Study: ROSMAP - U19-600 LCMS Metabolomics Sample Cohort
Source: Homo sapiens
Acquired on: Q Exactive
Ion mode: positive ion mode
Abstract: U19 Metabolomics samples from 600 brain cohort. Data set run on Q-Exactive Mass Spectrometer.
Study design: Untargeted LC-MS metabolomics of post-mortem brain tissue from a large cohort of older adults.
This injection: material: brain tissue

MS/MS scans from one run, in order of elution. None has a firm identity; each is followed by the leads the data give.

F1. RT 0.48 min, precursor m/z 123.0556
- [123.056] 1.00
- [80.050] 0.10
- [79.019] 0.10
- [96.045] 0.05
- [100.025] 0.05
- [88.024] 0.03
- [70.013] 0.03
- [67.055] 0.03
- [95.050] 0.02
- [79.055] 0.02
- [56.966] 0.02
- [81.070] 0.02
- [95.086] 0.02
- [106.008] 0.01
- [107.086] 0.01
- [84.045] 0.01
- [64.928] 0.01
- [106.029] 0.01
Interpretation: [M+H]+ of C6H6N2O, probably Nicotinamide, NC(=O)c1cccnc1. Class: Pyridines and derivatives. Confidence 0.85.
Annotated peaks: 123.056: precursor | 106.029: C6H4NO+ loss of NH3 | 96.045: C5H6NO+ loss of HCN | 84.045: C4H6NO+ loss of C2HN | 80.050: C5H6N+ loss of HNCO | 79.019: C5H3O+ loss of CH4N2 | 67.055: C5H7+ loss of CN2O
Candidates for C6H6N2O [M+H]+, with the chance of each: Nicotinamide, NC(=O)c1cccnc1 85% | none of these 15%

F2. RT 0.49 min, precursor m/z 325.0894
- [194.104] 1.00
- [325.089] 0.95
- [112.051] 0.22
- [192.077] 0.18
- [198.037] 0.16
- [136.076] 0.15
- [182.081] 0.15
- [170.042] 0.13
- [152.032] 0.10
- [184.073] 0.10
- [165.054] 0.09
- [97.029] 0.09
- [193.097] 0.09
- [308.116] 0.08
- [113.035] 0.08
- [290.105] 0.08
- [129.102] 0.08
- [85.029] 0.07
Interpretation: Ion formula probably C13H18NaO8+. A better scan would help confirm this.

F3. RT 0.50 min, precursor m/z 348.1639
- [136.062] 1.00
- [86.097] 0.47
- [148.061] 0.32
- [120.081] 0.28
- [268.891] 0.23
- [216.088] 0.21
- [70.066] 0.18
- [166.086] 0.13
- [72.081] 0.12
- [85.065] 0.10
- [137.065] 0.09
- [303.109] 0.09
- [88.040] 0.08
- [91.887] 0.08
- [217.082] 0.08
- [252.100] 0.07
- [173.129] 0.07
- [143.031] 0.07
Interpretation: By mass alone: 173.129 C8H17N2O2+, 148.061 C5H10NO4+, 136.062 C5H6N5+, 120.081 C8H10N+, 88.040 C3H6NO2+, 86.097 C5H12N+, 85.065 C5H9O+, 72.081 C4H10N+. Often a marker: 136.062 (protonated adenine), 120.081 (phenylalanine immonium), 86.097 (leucine or isoleucine immonium); isomers are possible. Formula: undetermined. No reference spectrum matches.
